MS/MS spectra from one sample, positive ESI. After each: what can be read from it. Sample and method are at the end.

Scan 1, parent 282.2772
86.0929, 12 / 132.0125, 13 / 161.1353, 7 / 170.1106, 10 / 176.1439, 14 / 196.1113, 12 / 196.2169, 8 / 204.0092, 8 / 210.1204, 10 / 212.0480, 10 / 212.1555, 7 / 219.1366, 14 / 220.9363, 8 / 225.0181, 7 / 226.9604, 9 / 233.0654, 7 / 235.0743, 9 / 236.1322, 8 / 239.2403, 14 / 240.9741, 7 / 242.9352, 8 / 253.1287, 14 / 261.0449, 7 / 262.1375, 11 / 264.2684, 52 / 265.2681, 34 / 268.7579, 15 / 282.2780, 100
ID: Best ion formula, uncertain: C18H36NO+. Retention 373 s.

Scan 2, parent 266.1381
132.9845, 10 / 150.0553, 54 (C8H8NO2+ loss of C6H12O2) / 151.0574, 6 / 156.0772, 8 / 179.0666, 9 / 179.0932, 100 / 180.0924, 7 / 201.1550, 5 / 202.1223, 10 (C13H16NO+ loss of CH2O2 + H2O) / 205.0336, 7 / 209.1122, 11 / 214.0502, 6 / 220.1289, 8 / 222.0768, 12 / 223.0608, 12 / 224.9911, 10 / 226.9317, 15 / 244.9876, 7 / 247.0155, 9 / 249.0239, 11 / 253.1388, 11 / 255.1040, 8 / 260.0770, 8 / 264.1647, 6 / 266.1390, 61 (C14H20NO4+ (precursor))
ID: Best ion formula, uncertain: C14H20NO4+. Retention 371 s.

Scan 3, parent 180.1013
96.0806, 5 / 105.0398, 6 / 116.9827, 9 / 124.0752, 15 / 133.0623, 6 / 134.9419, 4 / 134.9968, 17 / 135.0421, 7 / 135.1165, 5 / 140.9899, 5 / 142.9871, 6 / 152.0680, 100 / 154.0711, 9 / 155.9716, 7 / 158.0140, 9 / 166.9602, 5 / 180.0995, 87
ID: Ion C10H14NO2+, likely [M+H]+ of C10H13NO2; structure open. Much of the strong signal is not assigned to this ion. Retention 366 s.

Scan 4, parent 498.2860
97.0655, 6 (C6H9O+) / 119.0862, 8 (C9H11+) / 126.0216, 34 (C2H8NO3S+) / 157.1012, 6 (C12H13+) / 159.1171, 12 (C12H15+) / 169.0973, 6 / 185.1322, 9 (C14H17+) / 208.0619, 12 (C7H14NO4S+) / 213.1617, 7 (C16H21+) / 217.1583, 6 (C15H21O+) / 253.1621, 8 / 317.2279, 6 / 335.2345, 26 (C24H31O+ loss of C2H13NO5S) / 337.2528, 18 / 353.2446, 39 (C24H33O2+ loss of C2H11NO4S) / 354.2473, 13 / 460.2510, 24 / 462.2678, 64 (C26H40NO4S+ loss of 2 H2O) / 463.2704, 16 / 464.2797, 23 / 465.2759, 8 / 478.2605, 100 / 479.2647, 36 / 480.2781, 32 (C26H42NO5S+ loss of H2O) / 482.2760, 11 / 496.2183, 6 / 496.2743, 31 / 498.2788, 12
ID: Composition C26H44NO6S+; not identified further. Class: Steroids and steroid derivatives. Retention 355 s.
Ranked candidates: 0.16 Taurocholic acid, CC(CCC(=O)NCCS(=O)(=O)O)C1CCC2C3C(O)CC4CC(O)CCC4(C)C3CC(O)C12C as [M+H-H2O]+; 0.04 CC(CCC(=O)NCCS(=O)(=O)O)C1CCC2C3CCC4CC(O)CCC4(C)C3=CC(O)C12C as [M+H]+ (in silico); 0.80 not listed

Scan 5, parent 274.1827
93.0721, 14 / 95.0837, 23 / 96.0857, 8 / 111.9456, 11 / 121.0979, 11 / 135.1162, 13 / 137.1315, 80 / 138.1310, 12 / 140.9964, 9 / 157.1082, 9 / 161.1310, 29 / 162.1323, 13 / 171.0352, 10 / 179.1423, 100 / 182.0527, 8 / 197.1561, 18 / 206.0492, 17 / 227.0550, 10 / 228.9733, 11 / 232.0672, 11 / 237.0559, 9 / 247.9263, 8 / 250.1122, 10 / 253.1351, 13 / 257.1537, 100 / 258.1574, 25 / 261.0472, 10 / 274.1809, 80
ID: Losses from the precursor: NH3 to 257.1537. Formula candidates: C14H28NO2S+ 0.53. If right, neutral C14H27NO2S, [M+H]+. Assuming C14H28NO2S+: assigned ions: 257.1537 C14H25O2S+, 179.1423 C12H19O+, 161.1310 C12H17+, 137.1315 C10H17+, 135.1162 C10H15+, 95.0837 C7H11+. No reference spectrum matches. Retention 372 s.

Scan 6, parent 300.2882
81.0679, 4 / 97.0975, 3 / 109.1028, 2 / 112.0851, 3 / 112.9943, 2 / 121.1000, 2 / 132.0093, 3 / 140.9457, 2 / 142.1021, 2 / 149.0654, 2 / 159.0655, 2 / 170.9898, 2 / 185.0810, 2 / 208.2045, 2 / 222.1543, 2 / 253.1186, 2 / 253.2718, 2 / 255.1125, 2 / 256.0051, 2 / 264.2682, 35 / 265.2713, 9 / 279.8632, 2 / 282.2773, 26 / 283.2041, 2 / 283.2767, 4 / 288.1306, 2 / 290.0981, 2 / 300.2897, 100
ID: Losses from the precursor: H2O to 282.2773. Formula candidates: C18H38NO2+ 0.90. If right, neutral C18H37NO2, [M+H]+. Assuming C18H38NO2+: peaks explained: 282.2773 C18H36NO+, 264.2682 C18H34N+, 121.1000 C9H13+, 81.0679 C6H9+. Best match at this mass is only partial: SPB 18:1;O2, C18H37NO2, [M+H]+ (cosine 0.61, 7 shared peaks). Retention 375 s.

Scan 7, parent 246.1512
76.0217, 1 (C2H6NS+ loss of C10H18O2) / 83.0813, 1 / 86.9886, 2 (C3H3OS+ loss of C9H21NO) / 87.0264, 2 (C4H7S+ loss of C8H17NO2) / 88.0313, 1 / 123.1195, 2 / 124.0886, 1 / 134.0291, 1 / 142.1568, 10 (C9H20N+ loss of C3H4O2S) / 143.1627, 3 / 144.0282, 1 / 154.1672, 1 / 154.9335, 1 / 164.0385, 1 / 166.1537, 1 / 183.1185, 2 (C11H19S+ loss of CH5NO2) / 200.1416, 7 / 201.1466, 3 / 203.9905, 1 / 204.9800, 1 / 217.0122, 1 / 222.0023, 1 / 226.7500, 1 / 228.0710, 1 / 228.1096, 1 / 229.1251, 11 (C12H21O2S+ loss of NH3) / 230.1280, 1 / 246.1509, 100 (C12H24NO2S+ (precursor))
ID: Tentatively 2-octyl-1,3-thiazolidine-4-carboxylic acid, CCCCCCCCC1NC(C(=O)O)CS1 (C12H23NO2S, [M+H]+). Class: Carboxylic acids and derivatives. A better scan would help confirm this. Retention 363 s.
Ranked candidates for C12H23NO2S [M+H]+: 0.64 2-octyl-1,3-thiazolidine-4-carboxylic acid, CCCCCCCCC1NC(C(=O)O)CS1; 0.36 not listed

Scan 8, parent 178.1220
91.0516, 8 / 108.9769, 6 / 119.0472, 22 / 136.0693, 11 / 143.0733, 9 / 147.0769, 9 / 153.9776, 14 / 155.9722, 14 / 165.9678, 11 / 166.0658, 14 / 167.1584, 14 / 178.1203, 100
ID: Best ion formula, uncertain: C11H16NO+. Retention 375 s.

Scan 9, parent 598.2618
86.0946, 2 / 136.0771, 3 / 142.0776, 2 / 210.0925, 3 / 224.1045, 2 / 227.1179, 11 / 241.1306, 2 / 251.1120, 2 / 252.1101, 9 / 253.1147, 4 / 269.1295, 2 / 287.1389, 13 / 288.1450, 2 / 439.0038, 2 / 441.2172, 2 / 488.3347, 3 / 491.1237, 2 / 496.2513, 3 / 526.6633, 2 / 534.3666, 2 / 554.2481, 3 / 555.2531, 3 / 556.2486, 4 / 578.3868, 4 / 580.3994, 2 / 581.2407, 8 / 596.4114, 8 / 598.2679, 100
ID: Losses from the precursor: C2H2O to 556.2486, HNCO to 555.2531. Low-mass fragments fit 86.0946 C5H12N+. Often a marker: 86.0946 (leucine or isoleucine immonium); isomers are possible. Formula: undetermined. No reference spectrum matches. Retention 369 s.

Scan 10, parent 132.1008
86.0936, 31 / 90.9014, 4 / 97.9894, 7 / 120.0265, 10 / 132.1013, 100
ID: Best ion formula, uncertain: C6H14NO2+. Retention 370 s.

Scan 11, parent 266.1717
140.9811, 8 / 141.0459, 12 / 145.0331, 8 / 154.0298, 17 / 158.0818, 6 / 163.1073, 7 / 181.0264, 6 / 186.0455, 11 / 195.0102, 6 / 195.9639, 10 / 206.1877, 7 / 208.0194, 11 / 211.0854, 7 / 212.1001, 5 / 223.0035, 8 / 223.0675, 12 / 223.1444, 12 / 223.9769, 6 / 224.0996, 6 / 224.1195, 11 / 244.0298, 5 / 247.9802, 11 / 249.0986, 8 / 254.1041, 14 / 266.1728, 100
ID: Composition C13H25NNaO3+; not identified further. This ion alone may not settle the call. Retention 360 s.

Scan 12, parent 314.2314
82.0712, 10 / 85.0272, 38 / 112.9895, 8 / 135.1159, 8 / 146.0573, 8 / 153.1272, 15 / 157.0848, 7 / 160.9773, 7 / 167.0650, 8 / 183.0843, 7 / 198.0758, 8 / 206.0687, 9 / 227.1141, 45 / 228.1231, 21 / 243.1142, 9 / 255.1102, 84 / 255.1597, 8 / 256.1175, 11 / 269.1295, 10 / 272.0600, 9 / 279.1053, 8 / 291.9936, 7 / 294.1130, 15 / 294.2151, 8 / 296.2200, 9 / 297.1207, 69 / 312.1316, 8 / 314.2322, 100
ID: Composition C17H32NO4+; not identified further. A better scan would help confirm this. Retention 361 s.

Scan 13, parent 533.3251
126.0209, 17 (C2H8NO3S+) / 148.0027, 33 / 159.1157, 10 (C12H15+) / 209.1325, 7 (C16H17+) / 213.1595, 7 (C11H21N2O2+) / 225.1638, 8 / 227.1396, 11 / 309.2607, 9 (C20H37S+) / 319.2381, 13 / 337.2533, 38 / 338.2542, 21 / 413.2643, 21 / 462.2686, 100 / 463.2682, 36 (C23H43O7S+ loss of C3H6N2) / 464.2693, 14 / 480.2760, 46 (C26H42NO5S+ loss of 2 H2O + NH3) / 481.2856, 12 / 484.2455, 18 / 498.2870, 44 (C26H44NO6S+ loss of H2O + NH3) / 499.2896, 11 / 499.7591, 11 / 502.2495, 10 / 516.2122, 11 / 516.2980, 73 (C26H46NO7S+ loss of NH3) / 517.2974, 13 / 518.2214, 11 / 520.2645, 9 / 533.3215, 11 (C26H49N2O7S+ (precursor))
ID: Likely Taurocholic acid, CC(CCC(=O)NCCS(=O)(=O)O)C1CCC2C3C(O)CC4CC(O)CCC4(C)C3CC(O)C12C or a close isomer (C26H45NO7S, [M+NH4]+). Class: Steroids and steroid derivatives. Retention 355 s.
Ranked candidates for C26H45NO7S [M+NH4]+: 0.42 Taurocholic acid, CC(CCC(=O)NCCS(=O)(=O)O)C1CCC2C3C(O)CC4CC(O)CCC4(C)C3CC(O)C12C; 0.09 CC(CCC(=O)NCCS(=O)(=O)O)C1CCC2C3(O)CCC4CC(O)CCC4(C)C3CC(O)C12C; 0.05 CC(CCC(=O)NCCS(=O)(=O)O)C1CCC2C3C(O)CC4CC(O)CCC4(C)C3(O)CCC12C; 0.05 CC1CC(O)CC2CC(O)C3C(CC(O)C4(C)C(C(C)CCC(=O)NCCS(=O)(=O)O)CCC34)C12; 0.04 CC(CCC(=O)NCCS(=O)(=O)O)C1C(O)CC2C3C(O)CC4CC(O)CCC4(C)C3CCC21C; 0.35 not listed

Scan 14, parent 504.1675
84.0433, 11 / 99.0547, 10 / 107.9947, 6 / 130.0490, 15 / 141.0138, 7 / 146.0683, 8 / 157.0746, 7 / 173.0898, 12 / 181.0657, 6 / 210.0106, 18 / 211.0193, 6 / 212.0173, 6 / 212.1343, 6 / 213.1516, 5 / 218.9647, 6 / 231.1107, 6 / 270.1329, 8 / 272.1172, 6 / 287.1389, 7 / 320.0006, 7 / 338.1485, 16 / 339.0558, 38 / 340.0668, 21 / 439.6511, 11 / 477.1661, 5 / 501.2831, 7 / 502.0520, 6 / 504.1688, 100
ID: Low-mass fragments fit 130.0490 C5H8NO3+, 99.0547 C4H7N2O+. Formula: undetermined. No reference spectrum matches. Retention 359 s.

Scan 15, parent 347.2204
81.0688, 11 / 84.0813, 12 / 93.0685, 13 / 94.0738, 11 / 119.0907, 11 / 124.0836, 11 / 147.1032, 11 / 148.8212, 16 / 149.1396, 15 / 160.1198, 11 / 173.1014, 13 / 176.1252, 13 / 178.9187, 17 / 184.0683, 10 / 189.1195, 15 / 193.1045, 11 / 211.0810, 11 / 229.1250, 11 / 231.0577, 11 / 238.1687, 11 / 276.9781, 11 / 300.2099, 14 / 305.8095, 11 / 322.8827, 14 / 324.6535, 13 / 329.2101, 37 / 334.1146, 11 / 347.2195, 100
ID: Losses from the precursor: H2O to 329.2101. Low-mass fragments fit 149.1396 C5H17N4O+, 84.0813 C5H10N+. Often a marker: 84.0813 (lysine or pipecolate immonium); isomers are possible. Formula: undetermined. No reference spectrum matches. Retention 361 s.

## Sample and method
Source: Mus musculus
Acquired on: Bruker impact HD (Q-TOF)
Study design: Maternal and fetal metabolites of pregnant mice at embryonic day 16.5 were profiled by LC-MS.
Sample metadata: time: embryonic day 16.5
Title: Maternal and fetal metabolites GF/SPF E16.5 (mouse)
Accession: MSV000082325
